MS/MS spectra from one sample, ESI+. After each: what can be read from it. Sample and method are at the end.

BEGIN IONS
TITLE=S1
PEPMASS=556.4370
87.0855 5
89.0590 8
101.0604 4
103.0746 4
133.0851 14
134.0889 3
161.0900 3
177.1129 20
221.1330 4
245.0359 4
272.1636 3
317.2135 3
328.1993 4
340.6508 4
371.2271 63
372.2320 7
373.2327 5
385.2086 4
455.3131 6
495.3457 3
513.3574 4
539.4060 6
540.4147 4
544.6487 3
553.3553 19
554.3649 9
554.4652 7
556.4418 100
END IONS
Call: Best ion formula, uncertain: C28H62NO9+. Retention time: 6.6 min.
Peak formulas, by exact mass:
- 556.4418 C28H62NO9+ (precursor)
- 540.4147 C27H58NO9+ loss of CH4
- 371.2271 C16H35O9+ loss of C12H27N
- 328.1993 C13H30NO8+
- 221.1330 C17H17+
- 177.1129 C8H17O4+
- 133.0851 C6H13O3+
- 103.0746 C5H11O2+
- 101.0604 C5H9O2+
- 89.0590 C4H9O2+
Candidates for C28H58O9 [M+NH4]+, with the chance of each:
- Octaethylene glycol monododecyl ether, CCCCCCCCCCCCOCCOCCOCCOCCOCCOCCOCCOCCO 0.49
- something else 0.51

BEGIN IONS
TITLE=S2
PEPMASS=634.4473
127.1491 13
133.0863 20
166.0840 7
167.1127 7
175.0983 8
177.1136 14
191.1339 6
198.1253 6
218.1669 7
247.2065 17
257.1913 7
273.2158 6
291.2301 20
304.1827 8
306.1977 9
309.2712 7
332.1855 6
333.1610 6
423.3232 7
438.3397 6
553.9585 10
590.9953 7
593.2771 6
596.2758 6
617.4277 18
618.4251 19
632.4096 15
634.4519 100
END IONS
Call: Best ion formula, uncertain: C33H64NO10+. Retention time: 6.6 min.
Peak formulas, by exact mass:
- 634.4519 C33H64NO10+ (precursor)
- 618.4251 C32H60NO10+ loss of CH4
- 617.4277 C33H61O10+ loss of NH3
- 438.3397 C22H48NO7+ loss of C11H16O3
- 332.1855 C19H26NO4+
- 291.2301 C19H31O2+
- 257.1913 C18H25O+
- 247.2065 C17H27O+
- 177.1136 C8H17O4+
- 133.0863 C6H13O3+
- 127.1491 C9H19+

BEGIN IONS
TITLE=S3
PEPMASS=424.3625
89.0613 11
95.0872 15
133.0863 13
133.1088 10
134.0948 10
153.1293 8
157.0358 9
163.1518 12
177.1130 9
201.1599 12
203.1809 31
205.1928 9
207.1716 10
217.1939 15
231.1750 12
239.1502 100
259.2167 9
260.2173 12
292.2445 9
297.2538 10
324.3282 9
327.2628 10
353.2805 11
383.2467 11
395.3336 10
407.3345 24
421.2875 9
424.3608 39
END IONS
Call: [M+NH4]+ of C22H46O6; probably Laureth-5, CCCCCCCCCCCCOCCOCCOCCOCCOCCO or a near isomer. Retention time: 6.6 min.
Peak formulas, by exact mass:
- 424.3608 C22H50NO6+ (precursor)
- 407.3345 C22H47O6+ loss of NH3
- 324.3282 C21H42NO+ loss of CH8O5
- 292.2445 C15H34NO4+ loss of C7H16O2
- 239.1502 C10H23O6+ loss of C12H27N
- 231.1750 C16H23O+ loss of C6H27NO5
- 217.1939 C16H25+
- 207.1716 C14H23O+
- 205.1928 C15H25+
- 203.1809 C15H23+
- 95.0872 C7H11+
Candidates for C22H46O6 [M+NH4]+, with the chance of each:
- Laureth-5, CCCCCCCCCCCCOCCOCCOCCOCCOCCO 0.46
- something else 0.54

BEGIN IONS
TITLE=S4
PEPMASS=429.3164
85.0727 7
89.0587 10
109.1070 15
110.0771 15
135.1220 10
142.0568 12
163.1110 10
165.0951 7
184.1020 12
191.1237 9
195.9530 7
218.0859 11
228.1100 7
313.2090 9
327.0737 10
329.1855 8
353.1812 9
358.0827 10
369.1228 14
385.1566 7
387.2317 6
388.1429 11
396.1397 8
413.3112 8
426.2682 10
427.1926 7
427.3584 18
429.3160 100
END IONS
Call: Best ion formula, uncertain: C22H46NaO6+. Another ion of the same compound would help confirm this. Much of the strong signal is not assigned to this ion. Retention time: 6.6 min.

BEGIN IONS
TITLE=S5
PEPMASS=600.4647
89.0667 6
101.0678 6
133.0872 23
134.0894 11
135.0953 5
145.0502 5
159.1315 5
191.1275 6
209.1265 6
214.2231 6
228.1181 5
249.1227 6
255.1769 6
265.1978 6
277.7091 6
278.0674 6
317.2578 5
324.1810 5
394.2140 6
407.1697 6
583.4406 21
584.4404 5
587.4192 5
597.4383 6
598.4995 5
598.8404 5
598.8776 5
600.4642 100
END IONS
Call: Best ion formula, uncertain: C30H66NO10+. Retention time: 6.7 min.

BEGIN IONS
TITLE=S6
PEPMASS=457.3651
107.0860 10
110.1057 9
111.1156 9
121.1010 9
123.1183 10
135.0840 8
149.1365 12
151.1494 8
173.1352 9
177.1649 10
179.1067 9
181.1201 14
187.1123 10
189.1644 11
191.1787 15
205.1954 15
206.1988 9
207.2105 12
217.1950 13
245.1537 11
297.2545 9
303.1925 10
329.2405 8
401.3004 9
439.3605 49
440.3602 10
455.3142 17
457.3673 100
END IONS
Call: Best ion formula, uncertain: C30H49O3+. Retention time: 6.7 min.
Peak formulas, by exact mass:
- 457.3673 C30H49O3+ (precursor)
- 439.3605 C30H47O2+ loss of H2O
- 401.3004 C26H41O3+ loss of C4H8
- 303.1925 C19H27O3+ loss of C11H22
- 297.2545 C22H33+ loss of C8H16O3
- 245.1537 C16H21O2+
- 217.1950 C16H25+
- 207.2105 C15H27+
- 205.1954 C15H25+
- 191.1787 C14H23+
- 189.1644 C14H21+
- 187.1123 C13H15O+
- 181.1201 C11H17O2+
- 179.1067 C11H15O2+
- 177.1649 C13H21+
- 151.1494 C11H19+
- 123.1183 C9H15+
- 121.1010 C9H13+
- 111.1156 C8H15+
- 107.0860 C8H11+
Candidates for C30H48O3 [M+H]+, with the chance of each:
- Katonic acid, CC1(C(=O)O)CCC2(C)CCC3(C)C(=CCC4C5(C)CCC(O)C(C)(C)C5CCC43C)C2C1 0.08
- Beta-Boswellic acid, CC1CCC2(C)CCC3(C)C(=CCC4C5(C)CCC(O)C(C)(C(=O)O)C5CCC43C)C2C1C 0.04
- CC1CCC2(C)CCC3(C)C(=CCC4(C)C3CCC3C(C)(C(=O)O)C(O)CCC34C)C2C1C 0.04
- something else 0.84

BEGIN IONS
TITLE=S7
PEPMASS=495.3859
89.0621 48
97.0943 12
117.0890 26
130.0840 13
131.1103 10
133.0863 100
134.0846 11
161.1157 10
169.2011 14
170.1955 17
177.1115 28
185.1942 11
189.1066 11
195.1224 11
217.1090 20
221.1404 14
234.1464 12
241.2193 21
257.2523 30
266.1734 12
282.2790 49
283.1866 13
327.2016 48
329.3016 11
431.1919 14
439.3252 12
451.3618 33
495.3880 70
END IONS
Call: Ion C26H55O8+, likely [M+H]+ of C26H54O8; structure open. Retention time: 6.7 min.
Peak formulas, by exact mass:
- 495.3880 C26H55O8+ (precursor)
- 451.3618 C24H51O7+ loss of C2H4O
- 439.3252 C22H47O8+ loss of C4H8
- 329.3016 C20H41O3+ loss of C6H14O5
- 327.2016 C14H31O8+ loss of C12H24
- 221.1404 C10H21O5+
- 217.1090 C10H17O5+
- 195.1224 C8H19O5+
- 177.1115 C8H17O4+
- 161.1157 C8H17O3+
- 133.0863 C6H13O3+
- 117.0890 C6H13O2+
Candidates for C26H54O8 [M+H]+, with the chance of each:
- Dodecylheptaglycol, CCCCCCCCCCCCOCCOCCOCCOCCOCCOCCOCCO 0.38
- CCCCCCOCCOCCOCCOCCOCCOCCOCCOCCCCCC 0.03
- something else 0.59

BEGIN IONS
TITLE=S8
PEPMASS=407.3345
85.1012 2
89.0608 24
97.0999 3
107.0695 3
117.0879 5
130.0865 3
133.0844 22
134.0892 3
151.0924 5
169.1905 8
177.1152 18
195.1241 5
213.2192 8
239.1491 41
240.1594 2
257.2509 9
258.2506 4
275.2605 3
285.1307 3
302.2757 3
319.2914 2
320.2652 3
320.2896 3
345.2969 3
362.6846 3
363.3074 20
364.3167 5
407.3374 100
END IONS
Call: [M+H]+ of C22H46O6; a weak lead is Laureth-5, CCCCCCCCCCCCOCCOCCOCCOCCOCCO or something close to it. Class: Organooxygen compounds. Retention time: 6.7 min.
Peak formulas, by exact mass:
- 407.3374 C22H47O6+ (precursor)
- 363.3074 C20H43O5+ loss of C2H4O
- 345.2969 C20H41O4+ loss of C2H6O2
- 275.2605 C16H35O3+ loss of C6H12O3
- 239.1491 C10H23O6+ loss of C12H24
- 213.2192 C14H29O+ loss of C8H18O5
- 195.1241 C8H19O5+
- 107.0695 C4H11O3+
- 97.0999 C7H13+
- 85.1012 C6H13+
Candidates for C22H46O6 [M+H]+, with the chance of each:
- Laureth-5, CCCCCCCCCCCCOCCOCCOCCOCCOCCO 0.38
- CCCCCCCCC(C)CCOCCOCCOCCOCCOCCO 0.03
- something else 0.59

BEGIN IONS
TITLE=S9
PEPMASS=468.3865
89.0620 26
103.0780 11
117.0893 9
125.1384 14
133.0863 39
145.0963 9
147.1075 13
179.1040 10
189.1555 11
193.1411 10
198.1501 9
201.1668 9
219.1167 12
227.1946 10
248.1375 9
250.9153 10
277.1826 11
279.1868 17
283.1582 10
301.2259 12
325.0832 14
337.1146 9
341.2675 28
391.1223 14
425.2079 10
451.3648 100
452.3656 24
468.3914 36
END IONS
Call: Best ion formula, uncertain: C24H54NO7+. This scan alone may not settle the call. Retention time: 6.7 min.

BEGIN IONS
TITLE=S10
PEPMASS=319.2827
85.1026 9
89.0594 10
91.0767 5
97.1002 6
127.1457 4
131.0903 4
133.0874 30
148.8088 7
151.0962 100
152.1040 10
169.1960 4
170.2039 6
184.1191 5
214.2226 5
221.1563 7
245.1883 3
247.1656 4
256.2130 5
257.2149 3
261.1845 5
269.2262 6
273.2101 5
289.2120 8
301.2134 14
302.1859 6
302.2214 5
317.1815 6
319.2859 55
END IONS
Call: Ion C18H39O4+, likely [M+H]+ of C18H38O4; structure open. Retention time: 6.7 min.
Peak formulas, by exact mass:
- 319.2859 C18H39O4+ (precursor)
- 151.0962 C6H15O4+ loss of C12H24
- 97.1002 C7H13+
- 91.0767 C4H11O2+
- 85.1026 C6H13+
Candidates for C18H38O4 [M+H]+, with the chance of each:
- Triethylene Glycol Monododecyl Ether, CCCCCCCCCCCCOCCOCCOCCO 0.16
- something else 0.84

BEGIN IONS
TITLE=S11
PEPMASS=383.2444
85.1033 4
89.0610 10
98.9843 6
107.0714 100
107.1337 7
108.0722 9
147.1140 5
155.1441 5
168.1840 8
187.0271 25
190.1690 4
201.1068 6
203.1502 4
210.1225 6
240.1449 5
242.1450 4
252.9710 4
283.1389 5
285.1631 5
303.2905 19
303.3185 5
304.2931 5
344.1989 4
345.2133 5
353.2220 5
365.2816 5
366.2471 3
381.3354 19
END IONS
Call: Neutral losses: SO3 to 303.2905. Fragments with one fitting formula: 89.0610 C4H9O2+. Retention time: 6.8 min.

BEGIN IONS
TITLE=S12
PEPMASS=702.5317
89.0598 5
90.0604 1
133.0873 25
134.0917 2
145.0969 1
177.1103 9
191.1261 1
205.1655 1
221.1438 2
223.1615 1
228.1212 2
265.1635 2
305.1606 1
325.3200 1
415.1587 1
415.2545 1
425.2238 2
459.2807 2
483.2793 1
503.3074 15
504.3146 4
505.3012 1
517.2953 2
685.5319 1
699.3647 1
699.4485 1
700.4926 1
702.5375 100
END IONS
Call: Best ion formula, uncertain: C35H76NO12+. Retention time: 6.8 min.
Peak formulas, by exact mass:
- 702.5375 C35H76NO12+ (precursor)
- 503.3074 C22H47O12+ loss of C13H29N
- 459.2807 C20H43O11+
- 415.2545 C18H39O10+
- 305.1606 C14H25O7+
- 265.1635 C12H25O6+
- 228.1212 C11H18NO4+
- 191.1261 C9H19O4+
- 177.1103 C8H17O4+
- 133.0873 C6H13O3+
- 89.0598 C4H9O2+
Candidates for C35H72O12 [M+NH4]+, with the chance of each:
- CCCCCCCCCCCCCOCCOCCOCCOCCOCCOCCOCCOCCOCCOCCOCCO 0.26
- CCCCCCCCCCCC(C)OCCOCCOCCOCCOCCOCCOCCOCCOCCOCCOCCO (in silico) 0.04
- something else 0.70

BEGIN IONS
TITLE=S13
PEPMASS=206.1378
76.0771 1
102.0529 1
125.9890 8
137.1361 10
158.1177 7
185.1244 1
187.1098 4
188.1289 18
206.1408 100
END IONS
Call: [M+H]+ of C9H19NO4; best candidate, uncertain: Dexpanthenol, CC(C)(CO)C(O)C(=O)NCCCO. Retention time: 6.9 min.
Peak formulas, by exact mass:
- 206.1408 C9H20NO4+ (precursor)
- 188.1289 C9H18NO3+ loss of H2O
- 158.1177 C8H16NO2+ loss of CH4O2
- 102.0529 C4H8NO2+ loss of C5H12O2
- 76.0771 C3H10NO+ loss of C6H10O3
Candidates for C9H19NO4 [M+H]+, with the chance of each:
- Dexpanthenol, CC(C)(CO)C(O)C(=O)NCCCO 0.53
- 2-(hydroxymethyl)-6-propylpiperidine-3,4,5-triol, CCCC1NC(CO)C(O)C(O)C1O 0.04
- 2-(hydroxymethyl)-2-propylpiperidine-3,4,5-triol, CCCC1(CO)NCC(O)C(O)C1O 0.03
- something else 0.40

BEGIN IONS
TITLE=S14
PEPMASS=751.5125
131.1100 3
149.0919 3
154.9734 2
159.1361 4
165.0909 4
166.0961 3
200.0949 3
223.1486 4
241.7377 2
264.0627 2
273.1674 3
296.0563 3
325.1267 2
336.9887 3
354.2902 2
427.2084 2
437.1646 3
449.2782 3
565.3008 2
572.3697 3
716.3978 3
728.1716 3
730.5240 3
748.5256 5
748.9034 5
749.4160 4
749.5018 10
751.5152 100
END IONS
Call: Best ion formula, uncertain: C37H76NaO13+. Another ion of the same compound would help confirm this. Retention time: 6.9 min.

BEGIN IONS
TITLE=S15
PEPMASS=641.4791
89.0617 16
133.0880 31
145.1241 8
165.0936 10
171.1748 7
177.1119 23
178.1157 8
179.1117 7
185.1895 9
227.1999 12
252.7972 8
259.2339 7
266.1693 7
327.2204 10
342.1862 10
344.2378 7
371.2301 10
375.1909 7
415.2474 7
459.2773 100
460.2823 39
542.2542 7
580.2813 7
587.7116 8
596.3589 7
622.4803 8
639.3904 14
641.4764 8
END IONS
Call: Best ion formula, uncertain: C33H69O11+. Another ion of the same compound would help confirm this. Retention time: 6.9 min.
Peak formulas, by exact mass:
- 641.4764 C33H69O11+ (precursor)
- 459.2773 C20H43O11+ loss of C13H26
- 371.2301 C16H35O9+
- 227.1999 C14H27O2+
- 185.1895 C12H25O+
- 177.1119 C8H17O4+
- 171.1748 C11H23O+

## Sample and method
Species: Homo sapiens
Mass spectrometer: maXis
Preparation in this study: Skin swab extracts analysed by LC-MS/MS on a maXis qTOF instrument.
Study design: Skin swab extracts from human subjects, including lesions, were analysed by LC-MS/MS for untargeted metabolomics. Swabs were arranged on two plates, with blanks, pooled QCs, saline and lotion controls.
Material: skin swab extract
Project: skin swabs
Tags: skin swabs, lesions
